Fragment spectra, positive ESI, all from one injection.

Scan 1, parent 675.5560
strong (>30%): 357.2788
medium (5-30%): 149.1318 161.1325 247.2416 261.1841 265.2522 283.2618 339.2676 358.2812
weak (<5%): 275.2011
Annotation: Ion C42H75O6+, likely [M+H]+ of C42H74O6; structure open. (p = 0.88). tR 573 s.
Structure candidates for C42H74O6 [M+H]+, most likely first: CCCCCCC(O)CCCCCCCCCCC(=O)OC1CCC2(C)C(CCC3C2CC(O)C2(C)C(C(C)CCC(=O)O)CCC32)C1 (in silico) 0.08 | CCCCCCC(O)CCCCCCCCCCC(=O)OC1CCC2(C)C(C1)CC(O)C1C2CCC2(C)C(C(C)CCC(=O)O)CCC12 (in silico) 0.06 | other 0.86

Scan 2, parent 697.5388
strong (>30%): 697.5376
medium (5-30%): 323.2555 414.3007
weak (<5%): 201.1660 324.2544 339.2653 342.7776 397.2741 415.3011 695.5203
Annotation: Tentative composition C44H73O6+. Another ion of the same compound would help confirm this. tR 574 s.

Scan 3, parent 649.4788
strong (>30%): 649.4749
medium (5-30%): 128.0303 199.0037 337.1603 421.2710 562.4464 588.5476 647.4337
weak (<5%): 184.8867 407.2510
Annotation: Ion formula C35H66N2NaO7+; adduct and structure open. This scan alone may not settle the call. tR 576 s.

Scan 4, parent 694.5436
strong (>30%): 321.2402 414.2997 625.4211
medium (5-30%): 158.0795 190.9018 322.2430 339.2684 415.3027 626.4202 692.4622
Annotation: Tentatively CCCCCC=CCC=CCCCCCCCC(=O)OC1CCC2(C)C(CCC3C2CC(O)C2(C)C(C(C)CCC(=O)NCC(=O)O)CCC32)C1 or a related isomer (C44H73NO6, [M+H-H2O]+). This scan alone may not settle the call. (p = 0.53). tR 576 s.
Structure candidates for C44H73NO6 [M+H-H2O]+, most likely first: CCCCCC=CCC=CCCCCCCCC(=O)OC1CCC2(C)C(CCC3C2CC(O)C2(C)C(C(C)CCC(=O)NCC(=O)O)CCC32)C1 0.53 | other 0.47

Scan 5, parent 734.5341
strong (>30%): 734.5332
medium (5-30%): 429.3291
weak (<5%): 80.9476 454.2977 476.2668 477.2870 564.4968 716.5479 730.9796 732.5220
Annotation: Tentative composition C44H73NNaO6+. This scan alone may not settle the call. tR 586 s.

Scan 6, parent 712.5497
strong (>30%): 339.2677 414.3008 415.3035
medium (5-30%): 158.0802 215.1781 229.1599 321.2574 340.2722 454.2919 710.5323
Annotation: Tentatively CCCCCC=CCC=CCCCCCCCC(=O)OC1CCC2(C)C(CCC3C2CC(O)C2(C)C(C(C)CCC(=O)NCC(=O)O)CCC32)C1 or a related isomer (C44H73NO6, [M+H]+). (p = 0.58). tR 587 s.
Structure candidates for C44H73NO6 [M+H]+, most likely first: CCCCCC=CCC=CCCCCCCCC(=O)OC1CCC2(C)C(CCC3C2CC(O)C2(C)C(C(C)CCC(=O)NCC(=O)O)CCC32)C1 0.58 | other 0.42

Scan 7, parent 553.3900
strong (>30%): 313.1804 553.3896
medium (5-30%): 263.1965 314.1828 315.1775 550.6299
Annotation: Ion C30H58NaO5S+, likely [M+Na]+ of C30H58O5S; structure open. (p = 0.71). tR 589 s.
Structure candidates for C30H58O5S [M+Na]+, most likely first: Didodecyl 3,3'-sulphinylbispropionate, CCCCCCCCCCCCOC(=O)CC[S+]([O-])CCC(=O)OCCCCCCCCCCCC 0.37 | other 0.63

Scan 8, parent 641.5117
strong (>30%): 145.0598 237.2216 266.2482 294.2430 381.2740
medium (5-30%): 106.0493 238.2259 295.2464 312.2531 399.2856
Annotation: Ion C36H69N2O7+, likely [M+H]+ of C36H68N2O7; structure open. Likely class: Carboxylic acids and derivatives. (p = 1.00). tR 590 s.
Structure candidates for C36H68N2O7 [M+H]+, most likely first: Topostin D (D640), CCCCCCCCCCCCCC(CC(=O)NCC(=O)NC(CO)C(=O)O)OC(=O)CCCCCCCCCCCC(C)C 0.21 | CC(C)CCCCCCCCCCCC(=O)OC(CCCCCCCCCCC(C)C)CC(=O)NCC(=O)NC(CO)C(=O)O 0.20 | NAGlySer 15:0/16:0, CCCCCCCCCCCCCCC(=O)OC(CCCCCCCC)CCCCCCC(=O)NCC(=O)NC(CO)C(=O)O 0.13 | other 0.46

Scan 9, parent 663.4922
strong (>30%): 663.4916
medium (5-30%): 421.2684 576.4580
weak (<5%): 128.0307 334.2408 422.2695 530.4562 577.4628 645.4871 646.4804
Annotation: Ion formula C36H68N2NaO7+; adduct and structure open. This scan alone may not settle the call. tR 591 s.

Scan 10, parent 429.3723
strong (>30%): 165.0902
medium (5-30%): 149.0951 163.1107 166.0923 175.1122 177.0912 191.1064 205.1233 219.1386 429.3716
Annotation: Ion formula C29H49O2+; adduct and structure open. This scan alone may not settle the call. (p = 0.94). tR 592 s.
Structure candidates for C29H48O2 [M+H]+, most likely first: C=C(C)CCCC(C)CCCC(C)CCCC1(C)CCc2c(C)c(O)c(C)c(C)c2O1 0.30 | C=C(C)C(CCC(C)CCCC(C)C)CCC1(C)CCc2c(C)c(O)c(C)c(C)c2O1 0.03 | other 0.67

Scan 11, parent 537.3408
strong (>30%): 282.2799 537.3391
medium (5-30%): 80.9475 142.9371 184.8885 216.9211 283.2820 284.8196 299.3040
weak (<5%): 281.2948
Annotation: Tentative composition C28H50NaO8+. Another ion of the same compound would help confirm this. tR 595 s.

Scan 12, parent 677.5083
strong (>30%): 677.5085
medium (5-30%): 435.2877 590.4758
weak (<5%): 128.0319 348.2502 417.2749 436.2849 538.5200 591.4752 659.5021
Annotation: Tentative composition C37H70N2NaO7+. This scan alone may not settle the call. tR 600 s.

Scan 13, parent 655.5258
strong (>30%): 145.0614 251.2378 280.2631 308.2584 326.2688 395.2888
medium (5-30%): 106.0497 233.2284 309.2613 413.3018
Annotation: Ion C37H71N2O7+, likely [M+H]+ of C37H70N2O7; structure open. This scan alone may not settle the call. (p = 0.93). tR 601 s.
Structure candidates for C37H70N2O7 [M+H]+, most likely first: CC(C)CCCCCCCCCCCC(=O)OC(CCCCCCCCCCCC(C)C)CC(=O)NCC(=O)NC(CO)C(=O)O 0.30 | NAGlySer 15:0/17:0, CCCCCCCCCCCCCCC(=O)OC(CCCCCCCC)CCCCCCCC(=O)NCC(=O)NC(CO)C(=O)O 0.03 | other 0.67

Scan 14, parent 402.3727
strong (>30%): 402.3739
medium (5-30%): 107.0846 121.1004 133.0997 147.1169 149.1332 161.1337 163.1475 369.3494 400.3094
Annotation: Ion formula C27H48NO+; adduct and structure open. (p = 1.00). tR 604 s.

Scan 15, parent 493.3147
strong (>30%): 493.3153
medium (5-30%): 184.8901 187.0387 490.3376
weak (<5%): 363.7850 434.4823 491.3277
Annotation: Tentative composition C26H46NaO7+. Another ion of the same compound would help confirm this. tR 611 s.

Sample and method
Source: Homo sapiens
Acquired on: maXis
Preparation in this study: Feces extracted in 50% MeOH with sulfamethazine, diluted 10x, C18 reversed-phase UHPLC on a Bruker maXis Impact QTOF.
Clinical group: HIV infection with opioid and methamphetamine addiction
Extract: 50% methanol
Treatment: no buffer
Material: feces
Method: C18 RP-UHPLC, Bruker maXis Impact
Project: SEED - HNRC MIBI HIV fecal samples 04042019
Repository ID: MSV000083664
